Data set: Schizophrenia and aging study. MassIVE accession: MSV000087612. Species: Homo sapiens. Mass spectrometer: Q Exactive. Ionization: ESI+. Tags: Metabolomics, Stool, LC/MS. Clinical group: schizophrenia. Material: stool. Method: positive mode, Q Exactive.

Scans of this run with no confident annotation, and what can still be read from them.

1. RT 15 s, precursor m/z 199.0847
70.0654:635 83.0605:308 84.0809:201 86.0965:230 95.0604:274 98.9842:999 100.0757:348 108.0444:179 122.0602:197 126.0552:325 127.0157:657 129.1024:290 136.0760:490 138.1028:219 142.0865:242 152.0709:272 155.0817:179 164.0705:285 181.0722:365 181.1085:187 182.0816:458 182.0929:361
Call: Formula candidates: C5H16N2O4P+ 0.54. The first would be C5H15N2O4P as [M+H]+. If C5H16N2O4P+: fragment formulas: 127.0157 C2H8O4P+, 100.0757 C5H10NO+, 98.9842 H4O4P+, 95.0604 C5H7N2+, 86.0965 C5H12N+, 84.0809 C5H10N+, 83.0605 C4H7N2+, 70.0654 C4H8N+.

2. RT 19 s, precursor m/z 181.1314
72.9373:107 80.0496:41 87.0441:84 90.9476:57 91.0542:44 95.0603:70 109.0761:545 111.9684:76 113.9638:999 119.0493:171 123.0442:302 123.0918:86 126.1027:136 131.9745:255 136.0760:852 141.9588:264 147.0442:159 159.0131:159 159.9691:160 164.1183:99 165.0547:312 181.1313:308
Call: Ion formula C8H18N2NaO+; adduct and structure open. Another ion of the same compound would help confirm this. Much of the strong signal is not assigned to this ion.

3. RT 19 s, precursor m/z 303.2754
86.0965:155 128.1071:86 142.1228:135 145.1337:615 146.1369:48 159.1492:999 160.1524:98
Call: Formula candidates: C15H35N4O2+ 0.68. The first would be C15H34N4O2 as [M+H]+. If C15H35N4O2+: assigned ions: 159.1492 C8H19N2O+, 145.1337 C7H17N2O+, 142.1228 C8H16NO+, 128.1071 C7H14NO+, 86.0965 C5H12N+.

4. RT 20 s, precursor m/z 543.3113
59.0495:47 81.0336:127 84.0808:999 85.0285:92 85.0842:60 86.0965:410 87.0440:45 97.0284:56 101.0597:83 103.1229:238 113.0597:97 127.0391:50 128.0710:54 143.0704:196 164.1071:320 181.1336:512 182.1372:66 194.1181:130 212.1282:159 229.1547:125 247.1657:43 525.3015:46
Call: Formula candidates: C27H47N2O7S+ 0.25; C23H47N2O12+ 0.21; C27H49N2O5P2+ 0.10. By mass alone: 164.1071 C10H14NO+, 143.0704 C7H11O3+, 128.0710 C6H10NO2+, 127.0391 C6H7O3+, 113.0597 C6H9O2+, 103.1229 C5H15N2+, 101.0597 C5H9O2+, 97.0284 C5H5O2+, 86.0965 C5H12N+, 85.0285 C4H5O2+, 84.0808 C5H10N+, 81.0336 C5H5O+.

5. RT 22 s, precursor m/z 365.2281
84.0809:324[C5H10N+] 86.0965:69[C5H12N+] 91.8895:41 98.0964:31 126.0915:400[C7H12NO+] 127.0950:39 128.1072:57[C7H14NO+] 145.1338:100[C7H17N2O+] 157.1336:51[C8H17N2O+] 164.1071:67[C10H14NO+] 176.1071:60[C11H14NO+] 194.1175:43[C11H16NO2+] 223.1440:999 224.1477:110 225.1505:32 230.1023:58 235.1443:57[C13H19N2O2+] 253.1546:208[C13H21N2O3+] 329.2079:32 347.2177:202[C16H31N2O6+] 348.2207:30 365.2290:78[C16H33N2O7+ precursor]
Call: Best ion formula, uncertain: C16H33N2O7+. Confidence 0.70.

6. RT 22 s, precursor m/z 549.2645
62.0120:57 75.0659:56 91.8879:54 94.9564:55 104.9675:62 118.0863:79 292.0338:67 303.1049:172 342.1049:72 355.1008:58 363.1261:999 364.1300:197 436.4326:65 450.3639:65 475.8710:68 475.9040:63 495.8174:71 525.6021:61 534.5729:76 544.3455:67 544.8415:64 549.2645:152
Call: Formula candidates: C27H42N4O4PS+ 0.08. By mass alone: 118.0863 C5H12NO2+.

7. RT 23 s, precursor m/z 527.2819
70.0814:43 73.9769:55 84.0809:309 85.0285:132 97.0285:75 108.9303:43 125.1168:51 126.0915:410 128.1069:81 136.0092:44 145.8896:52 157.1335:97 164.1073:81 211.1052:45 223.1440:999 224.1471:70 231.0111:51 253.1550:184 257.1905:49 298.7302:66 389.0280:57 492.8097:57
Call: By mass alone: 164.1073 C10H14NO+, 157.1335 C8H17N2O+, 128.1069 C7H14NO+, 126.0915 C7H12NO+, 97.0285 C5H5O2+, 85.0285 C4H5O2+, 84.0809 C5H10N+.

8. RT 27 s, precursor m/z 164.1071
55.0547:37[C4H7+] 69.0337:32[C4H5O+] 71.0495:33[C4H7O+] 87.0441:57 91.0542:42[C7H7+] 91.8888:58 95.0603:76 101.0598:60 119.0527:264 119.0858:101[C9H11+] 120.0810:87[C8H10N+] 121.0648:178[C8H9O+] 135.0807:66[C9H11O+] 138.0551:28 141.9703:31 141.9787:35 142.9670:45 142.9785:51 147.0477:317 147.0806:730[C10H11O+] 148.0838:100 164.1071:999[C10H14NO+ precursor]
Call: Ion C10H14NO+, likely [M+H]+ of C10H13NO; structure open. Confidence 0.83.
